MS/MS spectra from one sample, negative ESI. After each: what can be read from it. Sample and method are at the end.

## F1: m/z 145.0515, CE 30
57.034:7[C3H5O- loss of C3H4O3] 83.051:43[C5H7O- loss of CH2O3] 87.009:100[C3H3O3- loss of C3H6O] 101.062:32[C5H9O2- loss of CO2] 115.922:37 127.041:24[C6H7O3- loss of H2O] 145.052:26[C6H9O4- precursor]
Annotation: Ion formula probably C6H9O4-. Confidence 0.90. Retention 11.4 min.

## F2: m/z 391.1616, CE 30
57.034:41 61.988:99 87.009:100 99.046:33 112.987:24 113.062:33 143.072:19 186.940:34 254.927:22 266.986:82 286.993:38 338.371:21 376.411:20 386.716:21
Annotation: Small ions: 99.046 C5H7O2-, 87.009 C3H3O3-, 57.034 C3H5O-. No confident formula. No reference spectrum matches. Retention 11.4 min.

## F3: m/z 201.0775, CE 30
57.034:23[C3H5O-] 59.014:19[C2H3O2-] 85.030:11[C4H5O2-] 87.009:100[C3H3O3-] 97.067:8[C6H9O-] 99.046:21 103.005:12[C3H3O4- loss of C6H10O] 113.062:30[C6H9O2- loss of C3H4O3] 127.041:20[C6H7O3- loss of C3H6O2] 139.114:36 143.036:9[C6H7O4- loss of C3H6O] 157.088:19[C8H13O3- loss of CO2] 183.103:16 201.078:57[C9H13O5- precursor]
Annotation: Ion formula probably C9H13O5-. Confidence 0.85. Retention 11.2 min.

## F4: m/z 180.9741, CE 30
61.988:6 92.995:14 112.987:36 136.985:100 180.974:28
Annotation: Reads as inorganic or metal-containing ion. Confidence 0.80. Retention 11.2 min.

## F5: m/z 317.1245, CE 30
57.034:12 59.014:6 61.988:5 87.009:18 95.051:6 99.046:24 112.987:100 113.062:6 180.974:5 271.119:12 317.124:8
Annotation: Ion formula probably C14H21O8-. This ion alone may not settle the call. Retention 11.6 min.

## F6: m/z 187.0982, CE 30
59.014:8[C2H3O2-] 87.009:6[C3H3O3-] 119.036:5[C4H7O4- loss of C5H8] 125.062:6[C7H9O2- loss of C2H6O2] 125.098:94[C8H13O- loss of CH2O3] 126.102:5 143.072:31[C7H11O3- loss of C2H4O] 187.098:100[C9H15O4- precursor]
Annotation: Ion formula probably C9H15O4-. This spectrum alone may not be enough to confirm it. Confidence 0.70. Retention 11.5 min.

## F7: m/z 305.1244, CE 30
57.034:13[C3H5O-] 59.014:10[C2H3O2-] 61.988:33 71.014:13[C3H3O2-] 87.009:100[C3H3O3-] 97.067:11[C6H9O-] 99.046:11[C5H7O2-] 154.993:9 174.957:26 181.009:12 201.015:24 201.077:10[C9H13O5-] 244.985:27 264.991:12
Annotation: Ion formula probably C13H21O8-. This ion alone may not settle the call. Confidence 0.80. Retention 11.6 min.

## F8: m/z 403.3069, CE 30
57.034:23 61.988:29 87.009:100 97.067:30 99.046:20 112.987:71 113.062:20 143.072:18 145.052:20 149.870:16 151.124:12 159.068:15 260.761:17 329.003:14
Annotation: Small ions: 159.068 C8H7N4-, 151.124 C9H15N2-, 87.009 C3H3O3-, 57.034 C3H5O-. No confident formula. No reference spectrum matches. Retention 11.4 min.

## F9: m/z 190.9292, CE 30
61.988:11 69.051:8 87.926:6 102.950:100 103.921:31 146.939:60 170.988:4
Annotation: Reads as inorganic or metal-containing ion. Confidence 0.80. Retention 11.1 min.

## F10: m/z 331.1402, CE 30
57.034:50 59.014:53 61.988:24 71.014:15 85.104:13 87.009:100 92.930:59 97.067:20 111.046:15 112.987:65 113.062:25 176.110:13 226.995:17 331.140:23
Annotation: Small ions: 87.009 C3H3O3-, 71.014 C3H3O2-, 59.014 C2H3O2-, 57.034 C3H5O-. No confident formula. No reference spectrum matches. Retention 11.7 min.

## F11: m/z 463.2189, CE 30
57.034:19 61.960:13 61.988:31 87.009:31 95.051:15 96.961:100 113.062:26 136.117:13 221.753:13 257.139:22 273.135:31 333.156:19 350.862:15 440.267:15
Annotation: Small ions: 87.009 C3H3O3-, 57.034 C3H5O-. No confident formula. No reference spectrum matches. Retention 11.5 min.

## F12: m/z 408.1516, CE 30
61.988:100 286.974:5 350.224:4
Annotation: Formula candidates: C16H26NO11-, score 0.57. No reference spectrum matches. Retention 11.2 min.

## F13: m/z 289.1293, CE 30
57.034:28[C3H5O-] 59.014:39[C2H3O2-] 71.014:10[C3H3O2-] 73.030:8[C3H5O2-] 87.009:100[C3H3O3-] 95.051:8[C6H7O-] 97.030:20[C5H5O2-] 97.067:34[C6H9O-] 101.025:10[C4H5O3-] 112.987:21 113.062:15[C6H9O2-] 185.082:20[C9H13O4-] 204.990:9 289.130:32[C13H21O7- precursor]
Annotation: Ion formula probably C13H21O7-. Confidence 0.72. Retention 11.5 min.

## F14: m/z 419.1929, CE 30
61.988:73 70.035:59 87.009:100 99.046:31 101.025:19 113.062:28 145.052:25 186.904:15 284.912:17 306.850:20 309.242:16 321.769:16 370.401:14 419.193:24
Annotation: Small ions: 145.052 C7H5N4-, 87.009 C3H3O3-. No confident formula. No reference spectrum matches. Retention 11.3 min.

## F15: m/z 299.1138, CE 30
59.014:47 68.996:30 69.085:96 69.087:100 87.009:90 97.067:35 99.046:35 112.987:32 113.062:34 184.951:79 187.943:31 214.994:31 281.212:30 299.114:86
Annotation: Ion formula probably C14H19O7-. Retention 11.5 min.

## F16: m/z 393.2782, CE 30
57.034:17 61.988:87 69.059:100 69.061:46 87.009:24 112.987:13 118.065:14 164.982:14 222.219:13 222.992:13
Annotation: Small ions: 87.009 C3H3O3-, 57.034 C3H5O-. No confident formula. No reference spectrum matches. Retention 11.4 min.

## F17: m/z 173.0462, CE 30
57.034:10[C3H5O-] 59.014:15[C2H3O2-] 83.051:6[C5H7O- loss of C2H2O4] 85.030:12[C4H5O2- loss of C3H4O3] 87.009:33[C3H3O3- loss of C4H6O2] 111.046:25[C6H7O2- loss of CH2O3] 111.083:77 127.041:5[C6H7O3- loss of CH2O2] 127.114:4 129.057:35[C6H9O3- loss of CO2] 129.093:10 145.051:7[C6H9O4- loss of CO] 155.036:39[C7H7O4- loss of H2O] 173.046:100[C7H9O5- precursor]
Annotation: Composition C7H9O5-; not identified further. Confidence 0.91. The spectrum may be mixed. Retention 11.6 min.

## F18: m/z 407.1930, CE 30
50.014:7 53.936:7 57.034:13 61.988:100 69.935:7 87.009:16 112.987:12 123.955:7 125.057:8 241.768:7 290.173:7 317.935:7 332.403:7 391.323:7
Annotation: Small ions: 87.009 C3H3O3-, 57.034 C3H5O-. Formula candidates: C19H27N4O6-, score 0.13. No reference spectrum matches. Retention 11.3 min.

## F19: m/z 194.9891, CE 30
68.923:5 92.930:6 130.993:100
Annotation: Formula candidates: C5H8O4PS-, score 0.15. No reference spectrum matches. Retention 11.4 min.

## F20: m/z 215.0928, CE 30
57.034:10[C3H5O-] 59.014:37[C2H3O2-] 71.014:8[C3H3O2-] 87.009:11[C3H3O3-] 97.067:11[C6H9O-] 111.046:8 111.083:9[C7H11O-] 113.062:9[C6H9O2-] 125.098:14 153.093:16[C9H13O2- loss of CH2O3] 153.129:21 171.103:59[C9H15O3- loss of CO2] 197.119:32 215.093:100[C10H15O5- precursor]
Annotation: Ion formula probably C10H15O5-. Confidence 0.84. The spectrum may be mixed. Retention 11.2 min.

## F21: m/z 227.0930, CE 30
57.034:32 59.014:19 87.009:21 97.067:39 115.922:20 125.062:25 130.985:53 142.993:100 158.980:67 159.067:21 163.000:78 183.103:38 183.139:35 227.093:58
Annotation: Ion formula probably C11H15O5-. This ion alone may not settle the call. The spectrum may be mixed. Retention 11.5 min.

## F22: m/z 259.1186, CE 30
57.034:12[C3H5O-] 59.014:67[C2H3O2-] 61.988:13 73.030:8[C3H5O2-] 85.030:8[C4H5O2-] 87.009:100[C3H3O3-] 99.046:20[C5H7O2-] 111.083:16[C7H11O-] 146.940:12 153.093:8[C9H13O2-] 154.993:14 174.999:30 215.093:12[C10H15O5- loss of C2H4O] 259.119:67[C12H19O6- precursor]
Annotation: Ion formula probably C12H19O6-. Confidence 0.82. The spectrum may be mixed. Retention 11.3 min.

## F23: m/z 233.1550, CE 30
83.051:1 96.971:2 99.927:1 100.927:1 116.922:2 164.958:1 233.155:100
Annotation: Ion formula probably C15H21O2-. A better scan would help confirm this. Retention 11.2 min.

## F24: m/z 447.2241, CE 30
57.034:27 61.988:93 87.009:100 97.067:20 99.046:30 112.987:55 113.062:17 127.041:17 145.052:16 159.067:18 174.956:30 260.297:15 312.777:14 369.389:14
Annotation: Small ions: 87.009 C3H3O3-, 57.034 C3H5O-. No confident formula. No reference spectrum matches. The spectrum may be mixed. Retention 11.5 min.

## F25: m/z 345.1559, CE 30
57.034:17[C3H5O-] 59.014:12[C2H3O2-] 61.988:6 69.048:43 69.050:13 87.009:100[C3H3O3-] 97.067:8[C6H9O-] 99.046:6[C5H7O2-] 112.987:19 113.062:29[C6H9O2-] 143.072:6[C7H11O3-] 159.067:9[C7H11O4-] 280.983:22 345.156:43[C16H25O8- precursor]
Annotation: Ion formula probably C16H25O8-. This spectrum alone may not be enough to confirm it. Confidence 0.67. Retention 11.6 min.

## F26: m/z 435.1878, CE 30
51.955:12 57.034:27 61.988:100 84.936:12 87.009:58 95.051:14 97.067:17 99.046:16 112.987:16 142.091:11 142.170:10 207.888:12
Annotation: Small ions: 97.067 C6H9O-, 87.009 C3H3O3-, 57.034 C3H5O-. No confident formula. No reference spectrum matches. Retention 11.4 min.

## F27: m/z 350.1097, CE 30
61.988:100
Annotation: Formula candidates: C13H20NO10-, score 0.67; C14H24NO5S2-, score 0.08. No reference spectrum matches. Retention 11.1 min.

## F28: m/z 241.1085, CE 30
57.034:15[C3H5O-] 59.014:25[C2H3O2-] 85.030:17[C4H5O2-] 87.009:78[C3H3O3-] 127.041:23[C6H7O3-] 139.077:19[C8H11O2-] 153.093:24[C9H13O2- loss of C3H4O3] 157.009:31 173.046:90[C7H9O5- loss of C5H8] 197.119:28[C11H17O3- loss of CO2] 197.155:74 218.977:10 220.984:24 241.108:100[C12H17O5- precursor]
Annotation: Ion formula probably C12H17O5-. This ion alone may not settle the call. Confidence 0.74. The spectrum may be mixed. Retention 11.4 min.

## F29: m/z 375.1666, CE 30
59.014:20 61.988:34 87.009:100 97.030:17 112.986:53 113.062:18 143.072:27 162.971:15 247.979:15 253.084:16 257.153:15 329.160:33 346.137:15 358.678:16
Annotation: Ion formula probably C17H27O9-. Retention 11.7 min.

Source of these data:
Organism or sample type: Homo sapiens
Mass spectrometer: Thermo Q Exactive Orbitrap
This injection: extract: methanol/MTBE/water lipid extraction (upper MTBE phase); material: pancreatic cancer cells; strain: MiaPaCa-2; chromatography: Reversed phase; Cadenza CD-C18 HPLC column (3.0 μm) 2.0 mm i.d. x 150 mm length (Imtakt, CD025)
Study: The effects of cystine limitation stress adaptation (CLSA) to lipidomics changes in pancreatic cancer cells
